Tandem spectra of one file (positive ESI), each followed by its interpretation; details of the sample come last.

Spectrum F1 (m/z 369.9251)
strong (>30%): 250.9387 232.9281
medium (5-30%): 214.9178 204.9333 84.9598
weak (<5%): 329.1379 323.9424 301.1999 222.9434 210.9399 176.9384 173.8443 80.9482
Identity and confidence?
Likely inorganic or metal-containing ion. Estimated probability 0.80. Retention time: 0.6 min.

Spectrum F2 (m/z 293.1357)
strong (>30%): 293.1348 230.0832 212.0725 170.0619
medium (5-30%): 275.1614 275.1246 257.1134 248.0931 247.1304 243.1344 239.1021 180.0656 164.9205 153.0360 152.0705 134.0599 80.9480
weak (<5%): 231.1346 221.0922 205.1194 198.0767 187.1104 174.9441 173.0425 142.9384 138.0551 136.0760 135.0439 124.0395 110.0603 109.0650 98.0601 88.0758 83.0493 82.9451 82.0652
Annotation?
Tentative composition C14H22NaO5+. Another ion of the same compound would help confirm this. Retention time: 0.6 min.

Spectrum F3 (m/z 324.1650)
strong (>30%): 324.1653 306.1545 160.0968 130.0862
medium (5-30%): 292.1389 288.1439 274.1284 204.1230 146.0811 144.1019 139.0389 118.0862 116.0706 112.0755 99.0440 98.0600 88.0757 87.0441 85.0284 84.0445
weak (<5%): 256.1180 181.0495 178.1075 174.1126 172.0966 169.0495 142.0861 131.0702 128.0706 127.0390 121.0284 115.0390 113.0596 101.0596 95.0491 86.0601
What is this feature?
Ion C13H26NO8+, likely [M+H]+ of C13H25NO8; structure open. This scan alone may not settle the call. Estimated probability 0.87. Retention time: 0.7 min.
Peak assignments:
324.1653 = C13H26NO8+ precursor
306.1545 = C13H24NO7+
292.1389 = C12H22NO7+
288.1439 = C13H22NO6+
274.1284 = C12H20NO6+
256.1180 = C12H18NO5+
204.1230 = C9H18NO4+
178.1075 = C7H16NO4+
174.1126 = C8H16NO3+
172.0966 = C8H14NO3+
169.0495 = C8H9O4+
160.0968 = C7H14NO3+
146.0811 = C6H12NO3+
144.1019 = C7H14NO2+
142.0861 = C7H12NO2+
139.0389 = C7H7O3+
131.0702 = C6H11O3+
130.0862 = C6H12NO2+
128.0706 = C6H10NO2+
127.0390 = C6H7O3+
121.0284 = C7H5O2+
118.0862 = C5H12NO2+
116.0706 = C5H10NO2+
115.0390 = C5H7O3+
113.0596 = C6H9O2+
112.0755 = C6H10NO+
101.0596 = C5H9O2+
99.0440 = C5H7O2+
98.0600 = C5H8NO+
95.0491 = C6H7O+
88.0757 = C4H10NO+
87.0441 = C4H7O2+
86.0601 = C4H8NO+
85.0284 = C4H5O2+
84.0445 = C4H6NO+

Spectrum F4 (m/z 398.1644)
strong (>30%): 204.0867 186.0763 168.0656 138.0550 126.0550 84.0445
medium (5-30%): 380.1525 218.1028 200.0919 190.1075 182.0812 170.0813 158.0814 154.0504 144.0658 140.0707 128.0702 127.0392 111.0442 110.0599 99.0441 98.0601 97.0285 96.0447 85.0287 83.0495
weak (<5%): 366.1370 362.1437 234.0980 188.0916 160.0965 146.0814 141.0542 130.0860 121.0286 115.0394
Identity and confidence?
Tentatively COC1C(O)C(CO)OC(OC2C(O)C(CO)OC(O)C2NC(C)=O)C1O or a related isomer (C15H27NO11, [M+H]+). Likely class: Organooxygen compounds. Estimated probability 0.52. Retention time: 0.9 min.
Peak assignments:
362.1437 = C15H24NO9+
234.0980 = C9H16NO6+
218.1028 = C9H16NO5+
204.0867 = C8H14NO5+
200.0919 = C9H14NO4+
190.1075 = C8H16NO4+
188.0916 = C8H14NO4+
186.0763 = C8H12NO4+
182.0812 = C9H12NO3+
170.0813 = C8H12NO3+
168.0656 = C8H10NO3+
160.0965 = C7H14NO3+
158.0814 = C7H12NO3+
154.0504 = C7H8NO3+
146.0814 = C6H12NO3+
144.0658 = C6H10NO3+
140.0707 = C7H10NO2+
138.0550 = C7H8NO2+
130.0860 = C6H12NO2+
128.0702 = C6H10NO2+
127.0392 = C6H7O3+
126.0550 = C6H8NO2+
111.0442 = C6H7O2+
110.0599 = C6H8NO+
99.0441 = C5H7O2+
98.0601 = C5H8NO+
97.0285 = C5H5O2+
96.0447 = C5H6NO+
85.0287 = C4H5O2+
84.0445 = C4H6NO+
83.0495 = C5H7O+

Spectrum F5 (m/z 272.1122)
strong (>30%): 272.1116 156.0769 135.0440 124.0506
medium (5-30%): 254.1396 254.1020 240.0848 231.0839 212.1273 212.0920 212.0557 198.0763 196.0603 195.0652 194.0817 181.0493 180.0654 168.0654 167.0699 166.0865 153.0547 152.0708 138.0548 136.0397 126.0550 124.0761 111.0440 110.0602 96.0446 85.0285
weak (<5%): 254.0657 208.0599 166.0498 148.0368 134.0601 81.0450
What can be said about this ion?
Losses from the precursor: H2O to 254.1020, C2H4O2 to 212.0920, C3H9NO2 to 181.0493, C6H10O5 to 110.0602. Small ions: 153.0547 C8H9O3+, 152.0708 C8H10NO2+, 126.0550 C6H8NO2+, 124.0761 C7H10NO+, 124.0506 C5H6N3O+, 110.0602 C6H8NO+, 96.0446 C5H6NO+, 85.0285 C4H5O2+, 81.0450 C4H5N2+. Formula: undetermined. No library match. Retention time: 0.9 min.

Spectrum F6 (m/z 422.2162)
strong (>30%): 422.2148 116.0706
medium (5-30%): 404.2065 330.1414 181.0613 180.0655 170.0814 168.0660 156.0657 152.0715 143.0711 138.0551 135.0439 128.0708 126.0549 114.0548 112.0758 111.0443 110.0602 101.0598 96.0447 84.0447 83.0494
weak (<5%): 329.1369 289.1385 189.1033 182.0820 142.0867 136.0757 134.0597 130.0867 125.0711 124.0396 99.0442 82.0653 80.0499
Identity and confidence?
Tentative composition C22H32NO7+. Estimated probability 0.79. Retention time: 0.9 min.
Peak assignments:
422.2148 = C22H32NO7+ precursor
404.2065 = C22H30NO6+
329.1369 = C19H21O5+
182.0820 = C9H12NO3+
180.0655 = C9H10NO3+
170.0814 = C8H12NO3+
168.0660 = C8H10NO3+
156.0657 = C7H10NO3+
152.0715 = C8H10NO2+
143.0711 = C7H11O3+
142.0867 = C7H12NO2+
138.0551 = C7H8NO2+
136.0757 = C8H10NO+
135.0439 = C8H7O2+
134.0597 = C8H8NO+
130.0867 = C6H12NO2+
128.0708 = C6H10NO2+
126.0549 = C6H8NO2+
124.0396 = C6H6NO2+
116.0706 = C5H10NO2+
114.0548 = C5H8NO2+
112.0758 = C6H10NO+
111.0443 = C6H7O2+
110.0602 = C6H8NO+
101.0598 = C5H9O2+
99.0442 = C5H7O2+
96.0447 = C5H6NO+
84.0447 = C4H6NO+
83.0494 = C5H7O+
82.0653 = C5H8N+
80.0499 = C5H6N+

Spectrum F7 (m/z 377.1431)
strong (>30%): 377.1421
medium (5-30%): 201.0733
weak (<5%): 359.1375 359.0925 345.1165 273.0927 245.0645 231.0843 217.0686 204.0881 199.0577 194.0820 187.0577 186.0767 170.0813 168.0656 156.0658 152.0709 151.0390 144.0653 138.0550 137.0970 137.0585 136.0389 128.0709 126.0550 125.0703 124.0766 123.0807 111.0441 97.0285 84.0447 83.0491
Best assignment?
Losses from the precursor: CH4O to 345.1165, C6H10O4 to 231.0843. Small ions: 170.0813 C8H12NO3+, 156.0658 C7H10NO3+, 144.0653 C6H10NO3+, 138.0550 C7H8NO2+, 128.0709 C6H10NO2+, 126.0550 C6H8NO2+, 123.0807 C8H11O+, 97.0285 C5H5O2+, 84.0447 C4H6NO+. Formula: undetermined. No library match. Retention time: 1.0 min.

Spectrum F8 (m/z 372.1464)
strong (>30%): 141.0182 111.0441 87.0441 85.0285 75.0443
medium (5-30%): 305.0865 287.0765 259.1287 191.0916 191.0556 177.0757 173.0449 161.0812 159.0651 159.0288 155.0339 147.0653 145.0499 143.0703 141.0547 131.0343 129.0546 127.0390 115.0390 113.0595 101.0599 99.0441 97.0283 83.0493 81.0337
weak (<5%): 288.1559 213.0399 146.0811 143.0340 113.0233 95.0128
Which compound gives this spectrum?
Ranked ion formulas (unconfirmed): C17H26NO6S+ 0.50. If C17H26NO6S+: fragments: 213.0399 C9H9O6+, 191.0916 C8H15O5+, 191.0556 C7H11O6+, 177.0757 C7H13O5+, 173.0449 C7H9O5+, 161.0812 C7H13O4+, 159.0651 C7H11O4+, 159.0288 C6H7O5+, 155.0339 C7H7O4+, 147.0653 C6H11O4+, 146.0811 C6H12NO3+, 145.0499 C6H9O4+, 143.0703 C7H11O3+, 143.0340 C6H7O4+, 141.0547 C7H9O3+, 141.0182 C6H5O4+, 131.0343 C5H7O4+, 129.0546 C6H9O3+, 127.0390 C6H7O3+, 115.0390 C5H7O3+, 113.0595 C6H9O2+, 113.0233 C5H5O3+, 111.0441 C6H7O2+, 101.0599 C5H9O2+, 99.0441 C5H7O2+, 97.0283 C5H5O2+, 95.0128 C5H3O2+, 87.0441 C4H7O2+, 85.0285 C4H5O2+, 83.0493 C5H7O+, 81.0337 C5H5O+, 75.0443 C3H7O2+. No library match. Retention time: 1.0 min.

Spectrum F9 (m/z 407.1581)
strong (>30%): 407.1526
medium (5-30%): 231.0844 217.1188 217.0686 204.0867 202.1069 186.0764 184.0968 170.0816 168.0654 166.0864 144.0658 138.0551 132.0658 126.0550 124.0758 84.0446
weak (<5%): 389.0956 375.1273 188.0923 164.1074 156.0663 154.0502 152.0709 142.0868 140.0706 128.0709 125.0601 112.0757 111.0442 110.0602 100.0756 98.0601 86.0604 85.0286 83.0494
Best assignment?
Small ions: 170.0816 C8H12NO3+, 164.1074 C10H14NO+, 156.0663 C7H10NO3+, 154.0502 C7H8NO3+, 152.0709 C8H10NO2+, 144.0658 C6H10NO3+, 142.0868 C7H12NO2+, 140.0706 C7H10NO2+, 138.0551 C7H8NO2+, 132.0658 C5H10NO3+, 128.0709 C6H10NO2+, 126.0550 C6H8NO2+, 125.0601 C7H9O2+, 124.0758 C7H10NO+, 112.0757 C6H10NO+, 111.0442 C6H7O2+, 110.0602 C6H8NO+, 100.0756 C5H10NO+, 98.0601 C5H8NO+, 86.0604 C4H8NO+, 85.0286 C4H5O2+, 84.0446 C4H6NO+, 83.0494 C5H7O+. Commonly read as 84.0446 (glutamate or glutamine fragment), though other structures fit. Formula: undetermined. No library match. Retention time: 1.0 min.

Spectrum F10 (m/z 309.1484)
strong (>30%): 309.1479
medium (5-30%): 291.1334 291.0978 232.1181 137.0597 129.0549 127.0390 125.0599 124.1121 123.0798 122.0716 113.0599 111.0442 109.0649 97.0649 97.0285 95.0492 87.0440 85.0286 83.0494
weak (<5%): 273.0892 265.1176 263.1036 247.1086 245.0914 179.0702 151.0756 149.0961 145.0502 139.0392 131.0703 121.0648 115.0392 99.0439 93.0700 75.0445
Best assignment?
Small ions: 149.0961 C10H13O+, 139.0392 C7H7O3+, 131.0703 C6H11O3+, 129.0549 C6H9O3+, 127.0390 C6H7O3+, 125.0599 C7H9O2+, 124.1121 C8H14N+, 121.0648 C8H9O+, 115.0392 C5H7O3+, 113.0599 C6H9O2+, 111.0442 C6H7O2+, 109.0649 C7H9O+, 97.0649 C6H9O+, 97.0285 C5H5O2+, 95.0492 C6H7O+, 93.0700 C7H9+, 87.0440 C4H7O2+, 85.0286 C4H5O2+, 83.0494 C5H7O+, 75.0445 C3H7O2+. Formula: undetermined. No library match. Retention time: 1.1 min.

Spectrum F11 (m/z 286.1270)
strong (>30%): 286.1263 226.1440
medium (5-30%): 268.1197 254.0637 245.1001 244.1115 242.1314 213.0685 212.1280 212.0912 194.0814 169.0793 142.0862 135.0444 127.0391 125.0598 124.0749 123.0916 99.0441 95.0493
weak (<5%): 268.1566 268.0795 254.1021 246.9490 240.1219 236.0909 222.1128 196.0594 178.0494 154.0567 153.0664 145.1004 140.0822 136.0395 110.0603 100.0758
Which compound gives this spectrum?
Small ions: 145.1004 C11H13+, 142.0862 C7H12NO2+, 127.0391 C6H7O3+, 125.0598 C7H9O2+, 123.0916 C7H11N2+, 100.0758 C5H10NO+, 99.0441 C5H7O2+, 95.0493 C6H7O+. Ranked ion formulas (unconfirmed): C13H20NO6+ 0.46. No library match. Retention time: 1.2 min.

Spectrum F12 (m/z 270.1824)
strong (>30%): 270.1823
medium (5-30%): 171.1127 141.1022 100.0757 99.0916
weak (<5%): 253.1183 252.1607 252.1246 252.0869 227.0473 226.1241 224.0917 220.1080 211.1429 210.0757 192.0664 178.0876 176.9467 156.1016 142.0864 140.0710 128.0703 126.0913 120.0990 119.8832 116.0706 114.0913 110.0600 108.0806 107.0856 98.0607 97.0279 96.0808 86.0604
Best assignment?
Tentative composition C13H24N3O3+. Estimated probability 0.64. Retention time: 1.5 min.
Peak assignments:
270.1823 = C13H24N3O3+ precursor
171.1127 = C8H15N2O2+
141.1022 = C7H13N2O+
140.0710 = C7H10NO2+
126.0913 = C7H12NO+
116.0706 = C5H10NO2+
114.0913 = C6H12NO+
110.0600 = C6H8NO+
100.0757 = C5H10NO+
99.0916 = C5H11N2+

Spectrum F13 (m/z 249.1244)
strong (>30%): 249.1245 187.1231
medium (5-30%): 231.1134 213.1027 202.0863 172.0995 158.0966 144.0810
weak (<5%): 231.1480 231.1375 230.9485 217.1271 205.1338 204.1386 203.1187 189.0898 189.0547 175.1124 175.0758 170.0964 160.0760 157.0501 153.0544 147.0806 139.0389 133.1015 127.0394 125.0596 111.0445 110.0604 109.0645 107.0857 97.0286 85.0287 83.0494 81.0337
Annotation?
Ion C13H17N2O3+, likely [M+H]+ of C13H16N2O3; structure open. Estimated probability 0.87. Retention time: 1.7 min.
Peak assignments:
249.1245 = C13H17N2O3+ precursor
231.1134 = C13H15N2O2+
213.1027 = C13H13N2O+
205.1338 = C12H17N2O+
203.1187 = C12H15N2O+
202.0863 = C12H12NO2+
187.1231 = C12H15N2+
175.0758 = C11H11O2+
172.0995 = C11H12N2+•
158.0966 = C11H12N+
144.0810 = C10H10N+
139.0389 = C7H7O3+
133.1015 = C10H13+
125.0596 = C7H9O2+
111.0445 = C6H7O2+
107.0857 = C8H11+
97.0286 = C5H5O2+
83.0494 = C5H7O+

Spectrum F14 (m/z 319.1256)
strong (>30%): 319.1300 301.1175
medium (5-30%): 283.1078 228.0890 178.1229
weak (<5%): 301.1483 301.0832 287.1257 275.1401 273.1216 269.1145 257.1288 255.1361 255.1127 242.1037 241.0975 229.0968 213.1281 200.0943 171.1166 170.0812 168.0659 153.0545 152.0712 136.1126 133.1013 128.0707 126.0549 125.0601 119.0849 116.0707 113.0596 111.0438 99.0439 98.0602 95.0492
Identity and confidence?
Tentative composition C16H19N2O5+. Estimated probability 0.76. Retention time: 1.8 min.
Peak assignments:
319.1300 = C16H19N2O5+ precursor
301.1175 = C16H17N2O4+
283.1078 = C16H15N2O3+
275.1401 = C15H19N2O3+
269.1145 = C12H17N2O5+
257.1288 = C15H17N2O2+
255.1127 = C15H15N2O2+
241.0975 = C14H13N2O2+
229.0968 = C13H13N2O2+
228.0890 = C13H12N2O2+•
213.1281 = C15H17O+
178.1229 = C11H16NO+
171.1166 = C13H15+
153.0545 = C8H9O3+
152.0712 = C8H10NO2+
125.0601 = C7H9O2+
119.0849 = C9H11+
116.0707 = C5H10NO2+
111.0438 = C6H7O2+
98.0602 = C5H8NO+
95.0492 = C6H7O+

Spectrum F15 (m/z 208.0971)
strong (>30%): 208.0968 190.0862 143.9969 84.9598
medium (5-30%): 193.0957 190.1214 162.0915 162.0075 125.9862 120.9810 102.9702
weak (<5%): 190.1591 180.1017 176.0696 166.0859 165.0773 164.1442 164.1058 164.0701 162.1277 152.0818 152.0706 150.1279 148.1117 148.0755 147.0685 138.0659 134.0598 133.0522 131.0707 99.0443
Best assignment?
Losses from the precursor: H2O to 190.0862, CH2O2 to 162.0915. Formula: undetermined. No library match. Retention time: 1.8 min.

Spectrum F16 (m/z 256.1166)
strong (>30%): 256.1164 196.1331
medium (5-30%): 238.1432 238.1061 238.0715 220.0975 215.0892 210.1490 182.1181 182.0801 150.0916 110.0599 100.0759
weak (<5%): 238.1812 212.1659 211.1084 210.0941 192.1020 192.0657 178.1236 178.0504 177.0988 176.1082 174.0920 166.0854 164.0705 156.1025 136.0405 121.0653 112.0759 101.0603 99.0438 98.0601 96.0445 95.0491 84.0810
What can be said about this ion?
Losses from the precursor: H2O to 238.1061, C6H10O4 to 110.0599. Small ions: 156.1025 C8H14NO2+, 150.0916 C9H12NO+, 121.0653 C8H9O+, 112.0759 C6H10NO+, 101.0603 C5H9O2+, 100.0759 C5H10NO+, 98.0601 C5H8NO+, 96.0445 C5H6NO+, 95.0491 C6H7O+, 84.0810 C5H10N+. Formula: undetermined. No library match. Retention time: 1.9 min.

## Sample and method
Source given for the study: environmental samples
MS platform: Q Exactive
This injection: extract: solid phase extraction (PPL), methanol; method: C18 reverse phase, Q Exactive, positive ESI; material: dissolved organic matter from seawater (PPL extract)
Project: Lab ETNP 2017 and 2018
